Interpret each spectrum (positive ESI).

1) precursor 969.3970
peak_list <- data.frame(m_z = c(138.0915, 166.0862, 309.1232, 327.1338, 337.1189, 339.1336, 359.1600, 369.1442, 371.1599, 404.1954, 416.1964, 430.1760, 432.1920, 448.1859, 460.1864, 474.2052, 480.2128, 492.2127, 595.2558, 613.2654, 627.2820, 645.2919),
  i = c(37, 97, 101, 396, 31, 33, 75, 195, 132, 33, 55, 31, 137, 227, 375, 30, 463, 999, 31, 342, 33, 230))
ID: Likely formula C47H60N4O18 ([M+H]+, ion C47H61N4O18+). Estimated probability 0.88. It comes off at 5.0 min.
Annotated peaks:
- m/z 166.0862 C9H12NO2+
- m/z 309.1232 C18H17N2O3+
- m/z 327.1338 C18H19N2O4+
- m/z 359.1600 C19H23N2O5+
- m/z 369.1442 C20H21N2O5+
- m/z 371.1599 C20H23N2O5+
- m/z 416.1964 C25H26N3O3+
- m/z 432.1920 C25H26N3O4+
- m/z 448.1859 C25H26N3O5+
- m/z 460.1864 C26H26N3O5+
- m/z 480.2128 C26H30N3O6+
- m/z 492.2127 C27H30N3O6+
- m/z 645.2919 C35H41N4O8+
Ranked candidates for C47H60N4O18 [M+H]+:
- 0.04 C=CC1=C(C)C(Cc2[nH]c(C3c4[nH]c(Cc5[nH]c(C=O)c(C)c5CCOC5OC(COC6OC(CO)C(O)C(O)C6O)C(O)C(O)C5O)c(C)c4C(=O)C3C(=O)OC)c(CCC(=O)O)c2C)NC1=O (in silico)
- 0.03 C=CC1=C(C)C(Cc2[nH]c(C3c4[nH]c(Cc5[nH]c(C=O)c(C)c5CCOC5OC(CO)C(O)C(O)C5OC5OC(CO)C(O)C(O)C5O)c(C)c4C(=O)C3C(=O)OC)c(CCC(=O)O)c2C)NC1=O (in silico)
- 0.03 C=CC1=C(C)C(Cc2[nH]c(C3c4[nH]c(Cc5[nH]c(C=O)c(C)c5CCOC5OC(CO)C(O)C(O)C5O)c(C)c4C(=O)C3C(=O)OC)c(CCC(=O)OC3OC(CO)C(O)C(O)C3O)c2C)NC1=O (in silico)
- 0.90 none of these

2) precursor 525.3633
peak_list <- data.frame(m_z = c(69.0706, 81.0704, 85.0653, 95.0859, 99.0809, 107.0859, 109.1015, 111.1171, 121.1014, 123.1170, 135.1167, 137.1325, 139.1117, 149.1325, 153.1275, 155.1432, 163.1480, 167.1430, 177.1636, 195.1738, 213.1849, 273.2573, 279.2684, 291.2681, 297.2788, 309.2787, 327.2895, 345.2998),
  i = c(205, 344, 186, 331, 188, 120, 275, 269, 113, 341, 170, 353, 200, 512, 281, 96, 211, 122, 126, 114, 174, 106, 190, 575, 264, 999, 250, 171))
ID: Precursor loses C6H12O6 to 345.2998. Small ions: 167.1430 C11H19O+, 163.1480 C12H19+, 155.1432 C10H19O+, 153.1275 C10H17O+, 149.1325 C11H17+, 139.1117 C9H15O+, 137.1325 C10H17+, 135.1167 C10H15+, 123.1170 C9H15+, 121.1014 C9H13+, 111.1171 C8H15+, 109.1015 C8H13+, 107.0859 C8H11+, 99.0809 C6H11O+, 95.0859 C7H11+, 85.0653 C5H9O+. No formula scored well. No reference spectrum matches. It comes off at 5.0 min.

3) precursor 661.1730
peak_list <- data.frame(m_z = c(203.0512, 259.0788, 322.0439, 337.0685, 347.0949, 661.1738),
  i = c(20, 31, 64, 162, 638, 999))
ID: Likely formula C29H34O16 ([M+Na]+, ion C29H34NaO16+). Estimated probability 0.84. It comes off at 5.1 min.
Annotated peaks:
- m/z 259.0788 C9H16NaO7+
- m/z 337.0685 C17H14NaO6+
- m/z 347.0949 C12H20NaO10+
- m/z 661.1738 precursor

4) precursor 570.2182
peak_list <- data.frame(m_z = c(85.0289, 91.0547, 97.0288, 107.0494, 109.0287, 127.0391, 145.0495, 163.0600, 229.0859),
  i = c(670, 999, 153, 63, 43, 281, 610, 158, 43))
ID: [M+NH4]+ of C26H32O13; a weak lead is O=C(OCc1ccccc1)c1ccccc1OC1OC(COC2OC(CO)C(O)C(O)C2O)C(O)C(O)C1O or something close to it. Estimated probability 0.52. It comes off at 5.2 min.
Annotated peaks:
- m/z 85.0289 C4H5O2+
- m/z 91.0547 C7H7+
- m/z 97.0288 C5H5O2+
- m/z 107.0494 C7H7O+
- m/z 109.0287 C6H5O2+
- m/z 127.0391 C6H7O3+
- m/z 145.0495 C6H9O4+
- m/z 163.0600 C6H11O5+
- m/z 229.0859 C14H13O3+
Ranked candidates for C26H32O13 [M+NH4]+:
- 0.18 O=C(OCc1ccccc1)c1ccccc1OC1OC(COC2OC(CO)C(O)C(O)C2O)C(O)C(O)C1O
- 0.82 none of these

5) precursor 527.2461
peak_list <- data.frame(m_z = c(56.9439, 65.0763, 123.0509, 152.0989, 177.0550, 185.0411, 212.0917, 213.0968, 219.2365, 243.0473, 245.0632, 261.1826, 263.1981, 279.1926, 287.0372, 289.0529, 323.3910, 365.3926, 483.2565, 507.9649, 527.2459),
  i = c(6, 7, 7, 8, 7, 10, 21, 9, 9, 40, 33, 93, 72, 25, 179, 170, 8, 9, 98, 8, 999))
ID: Likely formula C24H40O11 ([M+Na]+, ion C24H40NaO11+). Estimated probability 0.87. It comes off at 5.2 min.
Annotated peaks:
- m/z 177.0550 C10H9O3+
- m/z 243.0473 C8H12NaO7+
- m/z 245.0632 C8H14NaO7+
- m/z 261.1826 C15H26NaO2+
- m/z 263.1981 C15H28NaO2+
- m/z 279.1926 C15H28NaO3+
- m/z 287.0372 C9H12NaO9+
- m/z 289.0529 C9H14NaO9+
- m/z 483.2565 C23H40NaO9+
- m/z 527.2459 precursor

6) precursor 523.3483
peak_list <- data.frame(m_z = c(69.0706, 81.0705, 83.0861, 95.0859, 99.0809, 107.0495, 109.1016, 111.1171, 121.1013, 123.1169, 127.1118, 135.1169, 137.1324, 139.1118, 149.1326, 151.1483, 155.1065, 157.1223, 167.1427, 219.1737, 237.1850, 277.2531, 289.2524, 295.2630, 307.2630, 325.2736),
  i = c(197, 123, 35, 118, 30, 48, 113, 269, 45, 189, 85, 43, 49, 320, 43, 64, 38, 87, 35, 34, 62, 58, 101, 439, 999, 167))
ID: Small ions: 157.1223 C9H17O2+, 151.1483 C11H19+, 139.1118 C9H15O+, 127.1118 C8H15O+, 123.1169 C9H15+, 111.1171 C8H15+, 109.1016 C8H13+, 95.0859 C7H11+. No formula scored well. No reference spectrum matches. It comes off at 5.2 min.

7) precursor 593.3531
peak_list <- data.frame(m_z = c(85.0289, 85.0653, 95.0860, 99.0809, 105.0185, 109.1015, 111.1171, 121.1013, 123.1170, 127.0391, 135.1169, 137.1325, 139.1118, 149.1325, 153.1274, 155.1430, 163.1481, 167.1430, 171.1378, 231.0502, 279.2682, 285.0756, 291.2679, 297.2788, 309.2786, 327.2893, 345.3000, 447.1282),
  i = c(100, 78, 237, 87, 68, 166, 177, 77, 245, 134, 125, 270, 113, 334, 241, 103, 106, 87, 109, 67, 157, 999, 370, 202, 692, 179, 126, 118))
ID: Small ions: 171.1378 C10H19O2+, 167.1430 C11H19O+, 163.1481 C12H19+, 155.1430 C10H19O+, 153.1274 C10H17O+, 149.1325 C11H17+, 139.1118 C9H15O+, 137.1325 C10H17+, 135.1169 C10H15+, 127.0391 C6H7O3+, 123.1170 C9H15+, 121.1013 C9H13+, 111.1171 C8H15+, 109.1015 C8H13+, 105.0185 C3H5O4+, 99.0809 C6H11O+, 95.0860 C7H11+, 85.0653 C5H9O+, 85.0289 C4H5O2+. No formula scored well. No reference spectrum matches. It comes off at 5.3 min.

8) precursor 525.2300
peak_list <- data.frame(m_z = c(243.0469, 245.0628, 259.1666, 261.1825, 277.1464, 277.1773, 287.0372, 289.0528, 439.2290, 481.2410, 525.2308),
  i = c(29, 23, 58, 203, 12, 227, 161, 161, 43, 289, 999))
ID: Likely formula C24H38O11 ([M+Na]+, ion C24H38NaO11+). Estimated probability 0.89. It comes off at 5.3 min.
Annotated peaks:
- m/z 243.0469 C8H12NaO7+
- m/z 245.0628 C8H14NaO7+
- m/z 259.1666 C15H24NaO2+
- m/z 261.1825 C15H26NaO2+
- m/z 277.1773 C15H26NaO3+
- m/z 287.0372 C9H12NaO9+
- m/z 289.0528 C9H14NaO9+
- m/z 481.2410 C23H38NaO9+
- m/z 525.2308 precursor

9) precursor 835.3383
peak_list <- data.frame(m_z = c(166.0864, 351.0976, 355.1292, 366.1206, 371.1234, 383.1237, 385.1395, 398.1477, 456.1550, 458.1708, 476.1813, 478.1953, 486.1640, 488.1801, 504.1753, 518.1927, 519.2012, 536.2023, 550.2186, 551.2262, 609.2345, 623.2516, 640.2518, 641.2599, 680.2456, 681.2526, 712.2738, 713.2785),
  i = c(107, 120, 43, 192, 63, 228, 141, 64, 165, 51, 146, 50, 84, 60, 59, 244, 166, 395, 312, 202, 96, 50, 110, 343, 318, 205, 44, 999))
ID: Tentative composition C42H51N4O14+. Estimated probability 0.76. It comes off at 5.4 min.
Annotated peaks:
- m/z 166.0864 C9H12NO2+
- m/z 351.0976 C19H15N2O5+
- m/z 355.1292 C19H19N2O5+
- m/z 366.1206 C20H18N2O5+•
- m/z 371.1234 C19H19N2O6+
- m/z 383.1237 C20H19N2O6+
- m/z 385.1395 C20H21N2O6+
- m/z 456.1550 C26H22N3O5+
- m/z 458.1708 C26H24N3O5+
- m/z 476.1813 C26H26N3O6+
- m/z 518.1927 C28H28N3O7+
- m/z 519.2012 C30H31O8+
- m/z 536.2023 C28H30N3O8+
- m/z 550.2186 C29H32N3O8+
- m/z 551.2262 C29H33N3O8+•
- m/z 623.2516 C35H35N4O7+
- m/z 640.2518 C32H38N3O11+
- m/z 680.2456 C34H38N3O12+
- m/z 681.2526 C34H39N3O12+•
- m/z 713.2785 C35H43N3O13+•

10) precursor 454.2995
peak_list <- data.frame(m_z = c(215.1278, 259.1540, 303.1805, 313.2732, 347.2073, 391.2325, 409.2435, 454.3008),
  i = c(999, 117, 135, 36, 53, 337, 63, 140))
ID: Likely formula C21H40O9 ([M+NH4]+, ion C21H44NO9+). Estimated probability 0.76. It comes off at 5.6 min.
Annotated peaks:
- m/z 215.1278 C11H19O4+
- m/z 391.2325 C19H35O8+
- m/z 409.2435 C19H37O9+
- m/z 454.3008 precursor

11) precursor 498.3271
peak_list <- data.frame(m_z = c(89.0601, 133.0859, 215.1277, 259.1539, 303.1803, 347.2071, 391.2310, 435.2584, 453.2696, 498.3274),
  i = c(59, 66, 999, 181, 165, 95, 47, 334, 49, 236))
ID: Likely formula C23H44O10 ([M+NH4]+, ion C23H48NO10+). Estimated probability 0.76. It comes off at 5.6 min.
Annotated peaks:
- m/z 89.0601 C4H9O2+
- m/z 133.0859 C6H13O3+
- m/z 215.1277 C11H19O4+
- m/z 259.1539 C13H23O5+
- m/z 435.2584 C21H39O9+
- m/z 453.2696 C21H41O10+
- m/z 498.3274 precursor

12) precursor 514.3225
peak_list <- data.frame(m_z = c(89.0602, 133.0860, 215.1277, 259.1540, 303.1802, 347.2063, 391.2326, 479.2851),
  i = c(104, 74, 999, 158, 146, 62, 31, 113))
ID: Likely formula C23H44O11 ([M+NH4]+, ion C23H48NO11+). Estimated probability 0.88. It comes off at 5.7 min.
Annotated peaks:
- m/z 89.0602 C4H9O2+
- m/z 133.0860 C6H13O3+
- m/z 215.1277 C11H19O4+
- m/z 259.1540 C13H23O5+
- m/z 479.2851 C23H43O10+
Ranked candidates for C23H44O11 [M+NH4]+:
- 0.15 O=C(O)CCCCCCCC(=O)OCCOCCOCCOCCOCCOCCOCCO (in silico)
- 0.07 O=C(CCCCCCCC(=O)OCCOCCOCCOCCO)OCCOCCOCCO (in silico)
- 0.78 none of these

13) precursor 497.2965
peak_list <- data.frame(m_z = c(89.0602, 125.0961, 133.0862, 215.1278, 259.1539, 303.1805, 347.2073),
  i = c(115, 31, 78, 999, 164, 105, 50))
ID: Likely formula C23H44O11 ([M+H]+, ion C23H45O11+). Estimated probability 0.86. It comes off at 5.7 min.
Annotated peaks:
- m/z 89.0602 C4H9O2+
- m/z 133.0862 C6H13O3+
- m/z 215.1278 C11H19O4+
- m/z 259.1539 C13H23O5+
- m/z 303.1805 C15H27O6+
- m/z 347.2073 C17H31O7+
Ranked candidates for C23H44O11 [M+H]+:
- 0.08 O=C(CCCCCCCC(=O)OCCOCCOCCOCCO)OCCOCCOCCO (in silico)
- 0.05 O=C(O)CCCCCCCC(=O)OCCOCCOCCOCCOCCOCCOCCO (in silico)
- 0.87 none of these

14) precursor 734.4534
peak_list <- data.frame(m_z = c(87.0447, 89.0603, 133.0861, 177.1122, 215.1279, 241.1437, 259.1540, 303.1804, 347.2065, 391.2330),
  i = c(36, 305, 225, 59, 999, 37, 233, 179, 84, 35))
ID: Likely formula C33H64O16 ([M+NH4]+, ion C33H68NO16+). Estimated probability 0.87. It comes off at 5.8 min.
Annotated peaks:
- m/z 89.0603 C4H9O2+
- m/z 133.0861 C6H13O3+
- m/z 177.1122 C8H17O4+
- m/z 215.1279 C11H19O4+
- m/z 259.1540 C13H23O5+
- m/z 303.1804 C15H27O6+
- m/z 347.2065 C17H31O7+

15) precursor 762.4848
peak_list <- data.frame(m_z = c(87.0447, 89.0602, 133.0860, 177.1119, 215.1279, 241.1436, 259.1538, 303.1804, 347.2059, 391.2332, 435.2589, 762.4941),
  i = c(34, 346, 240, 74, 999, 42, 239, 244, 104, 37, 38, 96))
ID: Likely formula C35H68O16 ([M+NH4]+, ion C35H72NO16+). Estimated probability 0.76. It comes off at 5.8 min.
Annotated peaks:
- m/z 89.0602 C4H9O2+
- m/z 133.0860 C6H13O3+
- m/z 177.1119 C8H17O4+
- m/z 215.1279 C11H19O4+
- m/z 241.1436 C13H21O4+
- m/z 259.1538 C13H23O5+
- m/z 303.1804 C15H27O6+
- m/z 347.2059 C17H31O7+
- m/z 762.4941 precursor

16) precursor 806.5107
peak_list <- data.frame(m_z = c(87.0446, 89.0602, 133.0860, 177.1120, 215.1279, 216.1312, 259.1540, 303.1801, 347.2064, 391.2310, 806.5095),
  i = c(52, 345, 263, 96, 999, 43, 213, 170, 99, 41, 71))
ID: Tentative composition C37H76NO17+. Estimated probability 0.68. It comes off at 5.8 min.
Annotated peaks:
- m/z 87.0446 C4H7O2+
- m/z 89.0602 C4H9O2+
- m/z 133.0860 C6H13O3+
- m/z 177.1120 C8H17O4+
- m/z 215.1279 C11H19O4+
- m/z 259.1540 C13H23O5+
- m/z 303.1801 C15H27O6+
- m/z 347.2064 C17H31O7+
- m/z 806.5095 precursor

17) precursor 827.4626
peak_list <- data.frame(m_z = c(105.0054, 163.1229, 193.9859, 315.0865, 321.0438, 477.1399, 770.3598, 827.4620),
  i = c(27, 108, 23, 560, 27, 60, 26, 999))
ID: Likely formula C37H72O18 ([M+Na]+, ion C37H72NaO18+). This ion alone may not settle the call. Estimated probability 0.83. It comes off at 5.9 min.
Annotated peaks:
- m/z 315.0865 C17H15O6+
- m/z 321.0438 C9H14NaO11+
- m/z 827.4620 precursor

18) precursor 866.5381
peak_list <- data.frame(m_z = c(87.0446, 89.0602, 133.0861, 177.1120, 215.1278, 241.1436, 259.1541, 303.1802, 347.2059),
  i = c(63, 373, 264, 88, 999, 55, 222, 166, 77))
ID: Small ions: 133.0861 C6H13O3+, 89.0602 C4H9O2+, 87.0446 C4H7O2+. No formula scored well. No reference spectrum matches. It comes off at 5.9 min.

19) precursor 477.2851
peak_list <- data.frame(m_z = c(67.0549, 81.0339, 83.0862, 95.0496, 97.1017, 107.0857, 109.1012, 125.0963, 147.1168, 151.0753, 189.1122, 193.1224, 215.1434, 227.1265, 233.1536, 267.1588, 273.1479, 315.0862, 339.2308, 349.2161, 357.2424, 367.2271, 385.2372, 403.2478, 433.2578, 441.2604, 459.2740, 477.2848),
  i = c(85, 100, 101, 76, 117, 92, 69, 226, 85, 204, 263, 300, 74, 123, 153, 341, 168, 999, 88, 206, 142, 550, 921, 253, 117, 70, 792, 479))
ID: Composition C27H41O7+; not identified further. This scan alone may not settle the call. Estimated probability 0.97. It comes off at 5.9 min.
Annotated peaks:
- m/z 67.0549 C5H7+
- m/z 81.0339 C5H5O+
- m/z 83.0862 C6H11+
- m/z 95.0496 C6H7O+
- m/z 97.1017 C7H13+
- m/z 107.0857 C8H11+
- m/z 109.1012 C8H13+
- m/z 125.0963 C8H13O+
- m/z 147.1168 C11H15+
- m/z 151.0753 C9H11O2+
- m/z 189.1122 C9H17O4+
- m/z 193.1224 C12H17O2+
- m/z 215.1434 C15H19O+
- m/z 233.1536 C15H21O2+
- m/z 267.1588 C15H23O4+
- m/z 273.1479 C17H21O3+
- m/z 349.2161 C24H29O2+
- m/z 357.2424 C23H33O3+
- m/z 367.2271 C24H31O3+
- m/z 385.2372 C24H33O4+
- m/z 403.2478 C24H35O5+
- m/z 433.2578 C25H37O6+
- m/z 459.2740 C27H39O6+
- m/z 477.2848 precursor

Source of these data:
Organism: Kerria japonica
Mass spectrometer: Orbitrap Fusion
Preparation in this study: Methanolic extracts of plant tissue analysed on an Orbitrap Fusion mass spectrometer.
Extract: methanol
Material: leaf
Method: Orbitrap Fusion
Title: Moroidin producing plant extracts
Keywords: moroidin
